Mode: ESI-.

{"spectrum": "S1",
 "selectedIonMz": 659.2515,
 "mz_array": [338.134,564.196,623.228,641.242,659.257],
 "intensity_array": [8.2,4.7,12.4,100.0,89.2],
 "ann": ["","C24H30N5O11-","C26H35N6O12-","C26H37N6O13-","precursor"]}
Ion C26H39N6O14-, likely [M-H]- of C26H40N6O14; structure open. tR 7.3 min. CE 30.

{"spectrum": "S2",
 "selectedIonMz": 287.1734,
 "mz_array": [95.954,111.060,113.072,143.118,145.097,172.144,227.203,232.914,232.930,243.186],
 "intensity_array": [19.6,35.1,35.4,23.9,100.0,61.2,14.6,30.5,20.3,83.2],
 "ann": ["","","C5H9N2O-","C7H15N2O-","C6H13N2O2-","C8H18N3O-","","","",""]}
Best ion formula, uncertain: C12H23N4O4-. tR 7.2 min. CE 30.
Structure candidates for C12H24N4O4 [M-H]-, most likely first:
- alanylalanyllysine, CC(N)C(=O)NC(C)C(=O)NC(CCCCN)C(=O)O, p=0.42
- other, p=0.58

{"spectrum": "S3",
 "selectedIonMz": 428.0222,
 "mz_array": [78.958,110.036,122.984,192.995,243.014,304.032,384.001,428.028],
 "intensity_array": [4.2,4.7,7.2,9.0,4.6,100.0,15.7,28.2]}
Composition C11H16N3O11P2-; not identified further. May be an in-source fragment. tR 7.1 min. CE 30.

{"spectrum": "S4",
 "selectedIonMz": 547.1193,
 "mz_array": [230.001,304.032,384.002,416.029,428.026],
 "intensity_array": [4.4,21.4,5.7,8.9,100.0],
 "ann": ["","","","","C11H16N3O11P2-"]}
Tentatively Citicoline, C[N+](C)(C)CCOP(=O)(O)OP(=O)([O-])OCC1OC(n2ccc(N)nc2=O)C(O)C1O or a related isomer (C14H26N4O11P2, [M+CH3COO]-). This ion alone may not settle the call. tR 7.1 min. CE 30.

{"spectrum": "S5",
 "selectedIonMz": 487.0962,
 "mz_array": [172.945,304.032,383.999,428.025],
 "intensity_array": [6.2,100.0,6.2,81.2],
 "ann": ["","","C9H12N3O10P2-","C11H16N3O11P2-"]}
Tentatively Citicoline, C[N+](C)(C)CCOP(=O)(O)OP(=O)([O-])OCC1OC(n2ccc(N)nc2=O)C(O)C1O or a related isomer (C14H26N4O11P2, [M-H]-). Likely class: Pyrimidine nucleotides. tR 7.1 min. CE 30.
Structure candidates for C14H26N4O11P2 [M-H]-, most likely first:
- Citicoline, C[N+](C)(C)CCOP(=O)(O)OP(=O)([O-])OCC1OC(n2ccc(N)nc2=O)C(O)C1O, p=0.44
- other, p=0.56

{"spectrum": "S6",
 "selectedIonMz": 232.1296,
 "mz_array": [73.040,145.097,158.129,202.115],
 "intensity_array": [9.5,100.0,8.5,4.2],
 "ann": ["C2H5N2O-","C6H13N2O2-","C7H16N3O-",""]}
Ion C9H18N3O4-, likely [M-H]- of C9H19N3O4; structure open. This scan alone may not settle the call. tR 7.2 min. CE 30.
Structure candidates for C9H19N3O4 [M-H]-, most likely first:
- Lysinoalanine, (S,S)-, NC(CCCCNCC(N)C(=O)O)C(=O)O, p=0.12
- other, p=0.88

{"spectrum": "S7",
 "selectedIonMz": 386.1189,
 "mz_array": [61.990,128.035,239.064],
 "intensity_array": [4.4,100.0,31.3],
 "ann": ["","C5H6NO3-",""]}
Best ion formula, uncertain: C15H20N3O9-. This scan alone may not settle the call. tR 7.3 min. CE 30.

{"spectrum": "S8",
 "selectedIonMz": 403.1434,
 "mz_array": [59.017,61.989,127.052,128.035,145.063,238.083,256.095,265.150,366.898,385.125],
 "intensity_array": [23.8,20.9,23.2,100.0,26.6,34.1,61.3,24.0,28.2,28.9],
 "ann": ["","","C5H7N2O2-","C5H6NO3-","C5H9N2O3-","C10H12N3O4-","C10H14N3O5-","","",""]}
Best ion formula, uncertain: C15H23N4O9-. This scan alone may not settle the call. tR 7.5 min. CE 30.

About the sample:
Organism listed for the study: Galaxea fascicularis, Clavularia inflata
Mass spectrometer: ABI Sciex 6600 TripleTOF
Treatment: heat stress (33 °C)
Time: 72 h
Material: whole coral holobiont
Method: HILIC, negative mode
Sample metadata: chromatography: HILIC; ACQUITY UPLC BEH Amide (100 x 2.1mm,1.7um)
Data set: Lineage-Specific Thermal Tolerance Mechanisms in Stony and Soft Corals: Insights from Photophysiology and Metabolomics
